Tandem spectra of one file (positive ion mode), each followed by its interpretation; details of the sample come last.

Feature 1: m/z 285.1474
77.0391=9.25 C6H5+ / 91.0545=9.92 C7H7+ / 95.0642=9.36 / 95.0866=12.51 C7H11+ / 105.0701=24.80 C8H9+ /
107.0491=100.00 C7H7O+ / 108.0522=12.74 / 109.0746=9.70 / 110.0692=11.72 / 113.0339=9.25 /
115.0549=14.54 C9H7+ / 121.0651=12.74 C8H9O+ / 129.0682=15.22 / 131.0867=23.90 / 133.0638=47.92 C9H9O+ /
141.0664=17.36 / 144.0577=20.74 / 145.0627=16.00 / 147.0807=44.87 C10H11O+ / 155.0866=15.22 /
157.1016=11.27 C12H13+ / 159.0814=25.71 C11H11O+ / 160.0656=10.71 / 168.0733=8.91 / 188.0799=9.36 /
200.0462=9.13 / 215.1326=9.70 / 216.0901=9.13
Call: Ion formula probably C18H21O3+. RT = 4.0 min.
Chance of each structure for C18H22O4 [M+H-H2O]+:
Enterodiol, OCC(Cc1cccc(O)c1)C(CO)Cc1cccc(O)c1, p=30%
none of these, p=70%

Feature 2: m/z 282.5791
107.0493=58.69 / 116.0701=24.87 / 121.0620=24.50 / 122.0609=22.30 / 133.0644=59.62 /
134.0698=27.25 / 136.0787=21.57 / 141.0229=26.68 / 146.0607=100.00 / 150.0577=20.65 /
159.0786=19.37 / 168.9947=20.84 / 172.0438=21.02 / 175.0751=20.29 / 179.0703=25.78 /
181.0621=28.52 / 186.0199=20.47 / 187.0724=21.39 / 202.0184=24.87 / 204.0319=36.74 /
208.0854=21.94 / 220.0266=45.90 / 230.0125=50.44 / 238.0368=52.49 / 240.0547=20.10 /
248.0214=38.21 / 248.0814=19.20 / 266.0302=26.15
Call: Formula: undetermined. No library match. RT = 2.5 min

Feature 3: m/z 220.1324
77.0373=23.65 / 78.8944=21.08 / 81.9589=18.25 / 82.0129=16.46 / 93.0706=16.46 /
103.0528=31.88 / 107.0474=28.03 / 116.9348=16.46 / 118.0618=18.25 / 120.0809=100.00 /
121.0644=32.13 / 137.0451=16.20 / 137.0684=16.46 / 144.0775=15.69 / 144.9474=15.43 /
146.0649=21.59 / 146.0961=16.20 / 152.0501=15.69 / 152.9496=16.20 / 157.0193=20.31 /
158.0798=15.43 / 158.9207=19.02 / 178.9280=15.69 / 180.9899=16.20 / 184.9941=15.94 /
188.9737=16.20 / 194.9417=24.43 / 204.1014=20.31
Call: Ion formula probably C13H18NO2+. Much of the strong signal is not assigned to this ion. RT = 0.9 min

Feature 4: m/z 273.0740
91.0549=4.41 C7H7+ / 95.0555=4.64 / 104.0611=5.05 / 107.0477=5.22 C7H7O+ / 112.0239=4.35 /
119.0501=17.53 C8H7O+ / 124.9930=4.76 / 125.0463=4.41 / 129.0436=4.53 / 136.0464=4.47 /
137.0537=4.47 / 147.0437=18.86 C9H7O2+ / 148.0458=7.31 / 148.0660=4.41 / 151.0197=4.64 /
153.0178=100.00 C7H5O4+ / 154.0195=13.76 / 155.0253=4.76 / 162.0646=4.53 / 166.0708=4.35 /
180.0740=4.93 / 189.0514=7.26 / 193.0366=6.62 / 217.1173=6.44 / 231.0517=6.04 /
231.1163=9.05 / 234.9547=4.47 / 273.0743=7.08 precursor
Call: Ion formula probably C15H13O5+. RT = 4.4 min.
Chance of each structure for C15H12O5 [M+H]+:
Naringenin chalcone, O=C(C=Cc1ccc(O)cc1)c1c(O)cc(O)cc1O, p=11%
naringenin, O=C1CC(c2ccc(O)cc2)Oc2cc(O)cc(O)c21, p=6%
none of these, p=83%

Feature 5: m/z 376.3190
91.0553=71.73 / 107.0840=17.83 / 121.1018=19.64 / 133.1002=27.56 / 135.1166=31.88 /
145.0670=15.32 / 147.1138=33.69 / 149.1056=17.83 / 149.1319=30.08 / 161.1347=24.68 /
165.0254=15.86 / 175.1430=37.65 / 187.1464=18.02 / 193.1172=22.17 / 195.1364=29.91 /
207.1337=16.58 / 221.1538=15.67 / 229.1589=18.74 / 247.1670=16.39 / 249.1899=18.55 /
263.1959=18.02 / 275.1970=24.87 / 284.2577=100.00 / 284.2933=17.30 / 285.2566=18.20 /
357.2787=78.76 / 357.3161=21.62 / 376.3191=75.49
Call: Losses from the precursor: C3H9NO2 to 285.2566. Fragments with one fitting formula: 149.1319 C11H17+, 135.1166 C10H15+, 121.1018 C9H13+, 91.0553 C7H7+. Commonly read as 91.0553 (benzyl or tropylium), though other structures fit. Ranked ion formulas (unconfirmed): C24H42NO2+ (48% of fragment height). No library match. RT = 6.0 min

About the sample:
Organism: Mus musculus
MS platform: maXis
Study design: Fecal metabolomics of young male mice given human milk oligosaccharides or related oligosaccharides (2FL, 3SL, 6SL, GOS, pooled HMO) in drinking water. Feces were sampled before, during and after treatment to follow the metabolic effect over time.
This injection: method: C18 reverse phase, positive ESI LC-MS/MS; treatment: drinking water only (control); time: day after treatment: d8; material: feces; treatment stage: Post-treatment
